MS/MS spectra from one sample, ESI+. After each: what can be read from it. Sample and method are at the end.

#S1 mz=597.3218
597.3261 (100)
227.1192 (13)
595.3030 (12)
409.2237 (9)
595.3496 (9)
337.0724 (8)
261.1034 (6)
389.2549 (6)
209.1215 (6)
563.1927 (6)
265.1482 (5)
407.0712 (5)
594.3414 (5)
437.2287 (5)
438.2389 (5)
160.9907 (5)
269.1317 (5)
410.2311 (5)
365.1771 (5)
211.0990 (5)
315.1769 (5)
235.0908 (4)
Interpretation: The ion is C29H50NaO11+. Another ion of the same compound would help confirm this. Elutes at 309 s.

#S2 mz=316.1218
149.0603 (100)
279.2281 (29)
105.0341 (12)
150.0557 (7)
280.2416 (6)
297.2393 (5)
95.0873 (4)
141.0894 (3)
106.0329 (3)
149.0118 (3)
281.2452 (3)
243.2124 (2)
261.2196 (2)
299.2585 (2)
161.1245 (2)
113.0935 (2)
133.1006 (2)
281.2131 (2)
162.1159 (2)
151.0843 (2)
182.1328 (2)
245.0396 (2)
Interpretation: Formula candidates: C10H22NO10+ (score 0.12, explains 51%). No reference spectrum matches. Elutes at 313 s.

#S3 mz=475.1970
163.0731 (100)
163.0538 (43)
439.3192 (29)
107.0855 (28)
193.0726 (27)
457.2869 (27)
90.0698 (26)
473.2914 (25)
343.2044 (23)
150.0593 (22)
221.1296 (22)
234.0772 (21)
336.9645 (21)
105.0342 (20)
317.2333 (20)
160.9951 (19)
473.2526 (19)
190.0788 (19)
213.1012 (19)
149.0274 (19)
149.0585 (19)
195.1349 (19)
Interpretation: Tentative composition C25H31O9+. Another ion of the same compound would help confirm this. Some main peaks are unassigned, so the spectrum may be mixed. Elutes at 308 s.

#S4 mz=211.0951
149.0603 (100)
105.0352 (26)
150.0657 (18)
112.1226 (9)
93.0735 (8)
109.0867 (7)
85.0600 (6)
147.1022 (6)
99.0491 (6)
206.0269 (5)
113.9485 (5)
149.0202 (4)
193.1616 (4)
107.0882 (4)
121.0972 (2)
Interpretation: Likely 2-(2-Hydroxyethoxy)ethyl benzoate, O=C(OCCOCCO)c1ccccc1 (C11H14O4, [M+H]+). This scan alone may not settle the call. (p = 0.77). Elutes at 300 s.
Possible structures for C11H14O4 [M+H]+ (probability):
  2-(2-Hydroxyethoxy)ethyl benzoate, O=C(OCCOCCO)c1ccccc1 (77%)
  none of these (23%)
Assigned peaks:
  m/z 105.0352 C7H5O+ benzoyl
  m/z 149.0603 C9H9O2+ (*CCOC(=O)c1ccccc1)

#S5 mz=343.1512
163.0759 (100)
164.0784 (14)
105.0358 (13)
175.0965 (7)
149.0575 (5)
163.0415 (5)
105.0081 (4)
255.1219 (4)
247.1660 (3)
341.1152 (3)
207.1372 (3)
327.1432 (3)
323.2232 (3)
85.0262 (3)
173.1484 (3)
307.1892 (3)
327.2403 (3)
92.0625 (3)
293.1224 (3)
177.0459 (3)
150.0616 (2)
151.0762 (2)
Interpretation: [M+H]+ of C20H22O5; best candidate, uncertain: Di(propylene glycol) dibenzoate, CC(COCC(C)OC(=O)c1ccccc1)OC(=O)c1ccccc1. This scan alone may not settle the call. (p = 0.50). Elutes at 305 s.
Possible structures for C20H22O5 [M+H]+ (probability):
  Di(propylene glycol) dibenzoate, CC(COCC(C)OC(=O)c1ccccc1)OC(=O)c1ccccc1 (50%)
  2-(2-benzoyloxypropoxy)propyl benzoate, CC(COC(=O)c1ccccc1)OCC(C)OC(=O)c1ccccc1 (7%)
  3-(3-benzoyloxypropoxy)propyl benzoate, O=C(OCCCOCCCOC(=O)c1ccccc1)c1ccccc1 (7%)
  none of these (36%)
Assigned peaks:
  m/z 163.0759 C10H11O2+
  m/z 175.0965 C8H15O4+

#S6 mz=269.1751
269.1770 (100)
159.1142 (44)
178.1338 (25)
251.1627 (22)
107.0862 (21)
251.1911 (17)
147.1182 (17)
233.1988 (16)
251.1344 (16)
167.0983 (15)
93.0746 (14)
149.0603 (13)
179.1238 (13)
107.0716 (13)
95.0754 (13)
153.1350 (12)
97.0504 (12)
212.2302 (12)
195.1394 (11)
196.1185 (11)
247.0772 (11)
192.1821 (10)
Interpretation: Tentative composition C15H25O4+. Elutes at 297 s.

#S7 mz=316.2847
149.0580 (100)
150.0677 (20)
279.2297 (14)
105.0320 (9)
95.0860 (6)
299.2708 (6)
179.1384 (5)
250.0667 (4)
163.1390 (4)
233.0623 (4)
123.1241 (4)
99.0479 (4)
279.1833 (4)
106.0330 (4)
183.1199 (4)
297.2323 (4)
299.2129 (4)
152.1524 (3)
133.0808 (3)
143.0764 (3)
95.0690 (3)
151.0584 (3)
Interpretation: Tentative composition C18H38NO3+. This scan alone may not settle the call. Some main peaks are unassigned, so the spectrum may be mixed. Elutes at 307 s.

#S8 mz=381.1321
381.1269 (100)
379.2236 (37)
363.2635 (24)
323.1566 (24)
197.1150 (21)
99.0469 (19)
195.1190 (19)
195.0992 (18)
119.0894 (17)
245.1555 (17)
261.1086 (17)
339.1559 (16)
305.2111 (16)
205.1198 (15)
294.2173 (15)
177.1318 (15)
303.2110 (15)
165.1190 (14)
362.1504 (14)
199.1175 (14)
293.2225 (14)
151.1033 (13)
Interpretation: Tentative composition C20H22NaO6+. Another ion of the same compound would help confirm this. Some main peaks are unassigned, so the spectrum may be mixed. Elutes at 314 s.

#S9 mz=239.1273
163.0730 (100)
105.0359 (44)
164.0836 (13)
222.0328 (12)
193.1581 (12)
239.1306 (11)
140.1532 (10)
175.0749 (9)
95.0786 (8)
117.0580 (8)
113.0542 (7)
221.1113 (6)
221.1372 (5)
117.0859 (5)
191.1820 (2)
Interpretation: The ion is C13H19O4+. This scan alone may not settle the call. Some main peaks are unassigned, so the spectrum may be mixed. Elutes at 314 s.

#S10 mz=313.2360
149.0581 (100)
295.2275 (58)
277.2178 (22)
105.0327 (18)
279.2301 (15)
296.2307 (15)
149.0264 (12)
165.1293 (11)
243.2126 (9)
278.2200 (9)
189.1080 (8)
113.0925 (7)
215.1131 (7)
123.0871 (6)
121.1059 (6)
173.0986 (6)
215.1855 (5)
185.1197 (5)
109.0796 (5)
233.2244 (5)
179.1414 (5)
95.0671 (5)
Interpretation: Tentative composition C18H33O4+. (p = 0.83). Elutes at 314 s.
Assigned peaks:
  m/z 105.0327 C7H5O+
  m/z 149.0581 C9H9O2+
  m/z 165.1293 C11H17O+
  m/z 179.1414 C12H19O+
  m/z 233.2244 C17H29+ loss of CH4O4
  m/z 277.2178 C18H29O2+ loss of 2 H2O
  m/z 295.2275 C18H31O3+ loss of H2O

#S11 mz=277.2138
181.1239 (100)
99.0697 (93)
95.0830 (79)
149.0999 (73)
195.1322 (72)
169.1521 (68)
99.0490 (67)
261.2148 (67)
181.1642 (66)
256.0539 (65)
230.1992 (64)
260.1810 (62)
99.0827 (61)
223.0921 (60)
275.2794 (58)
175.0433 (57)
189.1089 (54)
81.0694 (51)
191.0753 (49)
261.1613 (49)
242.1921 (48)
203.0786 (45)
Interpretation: The ion is C18H29O2+. This scan alone may not settle the call. Some main peaks are unassigned, so the spectrum may be mixed. Elutes at 305 s.

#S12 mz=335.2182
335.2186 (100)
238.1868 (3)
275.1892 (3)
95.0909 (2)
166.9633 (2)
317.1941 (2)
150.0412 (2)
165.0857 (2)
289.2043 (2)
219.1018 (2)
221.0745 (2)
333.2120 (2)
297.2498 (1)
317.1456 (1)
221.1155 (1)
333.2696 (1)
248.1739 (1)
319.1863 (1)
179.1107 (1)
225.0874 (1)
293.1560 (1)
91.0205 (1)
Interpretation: Tentative composition C20H31O4+. This scan alone may not settle the call. Elutes at 316 s.

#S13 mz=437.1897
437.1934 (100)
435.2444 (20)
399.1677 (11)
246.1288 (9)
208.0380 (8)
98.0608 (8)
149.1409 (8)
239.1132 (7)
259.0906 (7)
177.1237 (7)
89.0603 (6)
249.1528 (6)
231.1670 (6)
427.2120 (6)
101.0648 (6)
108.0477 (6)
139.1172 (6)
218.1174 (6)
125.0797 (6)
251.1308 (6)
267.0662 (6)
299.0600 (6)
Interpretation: Fragments with one fitting formula: 149.1409 C5H17N4O+, 89.0603 C4H9O2+. No confident formula. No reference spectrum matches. Elutes at 312 s.

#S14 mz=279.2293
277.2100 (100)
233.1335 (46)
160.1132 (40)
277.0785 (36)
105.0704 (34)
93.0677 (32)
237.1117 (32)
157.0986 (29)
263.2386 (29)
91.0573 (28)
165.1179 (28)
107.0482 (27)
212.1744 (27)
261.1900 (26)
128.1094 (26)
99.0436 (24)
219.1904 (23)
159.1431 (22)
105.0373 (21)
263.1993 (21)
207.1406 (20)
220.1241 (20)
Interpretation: Tentative composition C18H31O2+. This scan alone may not settle the call. Elutes at 315 s.

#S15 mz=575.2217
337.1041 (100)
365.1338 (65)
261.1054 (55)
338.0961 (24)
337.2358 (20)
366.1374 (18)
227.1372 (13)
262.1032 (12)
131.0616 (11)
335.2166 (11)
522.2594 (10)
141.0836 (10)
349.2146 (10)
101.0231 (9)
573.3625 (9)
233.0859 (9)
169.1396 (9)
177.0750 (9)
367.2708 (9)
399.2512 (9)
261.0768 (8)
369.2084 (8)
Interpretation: Tentative composition C31H36NaO9+. This scan alone may not settle the call. (p = 0.73). Elutes at 312 s.
Assigned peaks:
  m/z 101.0231 C4H5O3+
  m/z 177.0750 C7H13O5+
  m/z 261.0768 C14H13O5+
  m/z 365.1338 C20H22NaO5+

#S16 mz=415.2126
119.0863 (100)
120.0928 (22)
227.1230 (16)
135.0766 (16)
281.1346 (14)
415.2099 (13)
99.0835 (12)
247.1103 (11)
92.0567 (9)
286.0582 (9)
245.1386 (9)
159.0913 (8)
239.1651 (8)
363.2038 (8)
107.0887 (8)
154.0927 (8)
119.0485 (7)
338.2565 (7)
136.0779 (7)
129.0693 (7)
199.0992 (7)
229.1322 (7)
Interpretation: Tentative composition C24H31O6+. (p = 0.58). Elutes at 314 s.
Assigned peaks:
  m/z 119.0485 C8H7O+
  m/z 119.0863 C9H11+
  m/z 129.0693 C10H9+
  m/z 239.1651 C14H23O3+
  m/z 245.1386 C12H21O5+
  m/z 281.1346 C22H17+
  m/z 415.2099 precursor

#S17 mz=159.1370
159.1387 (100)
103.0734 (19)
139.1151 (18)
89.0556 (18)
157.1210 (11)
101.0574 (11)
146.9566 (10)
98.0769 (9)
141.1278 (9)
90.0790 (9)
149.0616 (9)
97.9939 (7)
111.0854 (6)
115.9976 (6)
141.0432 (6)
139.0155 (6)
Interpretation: Tentative composition C9H19O2+. Elutes at 305 s.

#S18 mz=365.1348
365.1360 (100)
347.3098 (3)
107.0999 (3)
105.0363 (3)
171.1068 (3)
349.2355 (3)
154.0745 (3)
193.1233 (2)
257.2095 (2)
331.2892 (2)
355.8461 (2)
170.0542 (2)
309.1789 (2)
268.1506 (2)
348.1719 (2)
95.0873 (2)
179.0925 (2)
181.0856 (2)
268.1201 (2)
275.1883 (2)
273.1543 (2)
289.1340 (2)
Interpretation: The ion is C20H22NaO5+. Another ion of the same compound would help confirm this. Elutes at 300 s.

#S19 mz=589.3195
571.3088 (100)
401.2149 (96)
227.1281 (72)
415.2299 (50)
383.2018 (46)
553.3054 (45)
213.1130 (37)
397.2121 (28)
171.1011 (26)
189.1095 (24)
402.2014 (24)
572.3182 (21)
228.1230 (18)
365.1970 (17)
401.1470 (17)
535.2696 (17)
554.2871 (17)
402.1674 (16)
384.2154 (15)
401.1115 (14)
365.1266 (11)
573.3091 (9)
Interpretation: Tentative composition C29H49O12+. Elutes at 304 s.
Assigned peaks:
  m/z 171.1011 C9H15O3+
  m/z 213.1130 C11H17O4+
  m/z 227.1281 C12H19O4+
  m/z 365.1970 C20H29O6+
  m/z 401.1470 C18H25O10+
  m/z 401.2149 C20H33O8+
  m/z 415.2299 C21H35O8+
  m/z 535.2696 C25H43O12+ loss of C4H6
  m/z 553.3054 C29H45O10+ loss of 2 H2O
  m/z 571.3088 C29H47O11+ loss of H2O

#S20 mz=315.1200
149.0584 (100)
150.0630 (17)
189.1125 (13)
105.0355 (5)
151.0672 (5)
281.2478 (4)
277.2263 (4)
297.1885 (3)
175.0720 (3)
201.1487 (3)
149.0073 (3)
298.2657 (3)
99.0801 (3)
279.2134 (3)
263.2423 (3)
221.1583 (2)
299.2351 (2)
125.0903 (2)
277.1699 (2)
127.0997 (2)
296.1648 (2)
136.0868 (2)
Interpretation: C18H19O5+; most likely C18H18O5 as [M+H]+. No structure assigned. This scan alone may not settle the call. (p = 0.78). Elutes at 299 s.
Possible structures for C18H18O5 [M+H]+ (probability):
  Diethylene glycol dibenzoate, O=C(OCCOCCOC(=O)c1ccccc1)c1ccccc1 (22%)
  none of these (78%)
Assigned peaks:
  m/z 149.0584 C9H9O2+

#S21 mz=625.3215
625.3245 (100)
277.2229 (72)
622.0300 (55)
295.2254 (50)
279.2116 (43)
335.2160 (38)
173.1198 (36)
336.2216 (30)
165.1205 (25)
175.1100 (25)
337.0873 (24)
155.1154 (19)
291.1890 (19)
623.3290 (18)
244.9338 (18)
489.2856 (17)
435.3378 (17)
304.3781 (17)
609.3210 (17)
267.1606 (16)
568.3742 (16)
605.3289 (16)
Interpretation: Tentative composition C30H50NaO12+. Another ion of the same compound would help confirm this. Some main peaks are unassigned, so the spectrum may be mixed. Elutes at 316 s.

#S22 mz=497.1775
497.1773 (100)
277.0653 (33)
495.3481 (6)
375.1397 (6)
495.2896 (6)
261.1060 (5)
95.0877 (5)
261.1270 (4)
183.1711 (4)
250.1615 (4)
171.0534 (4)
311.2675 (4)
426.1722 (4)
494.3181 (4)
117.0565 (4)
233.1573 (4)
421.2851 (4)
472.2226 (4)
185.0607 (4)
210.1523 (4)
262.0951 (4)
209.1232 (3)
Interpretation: Tentative composition C25H30NaO9+. This scan alone may not settle the call. Elutes at 311 s.

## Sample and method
Organism or sample type: Homo sapiens
MS platform: maXis
Treatment: decomposition of donor body outdoors
Material: skin swab
Method: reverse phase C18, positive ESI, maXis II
Clinical group: deceased
Extract: 80% methanol
Title: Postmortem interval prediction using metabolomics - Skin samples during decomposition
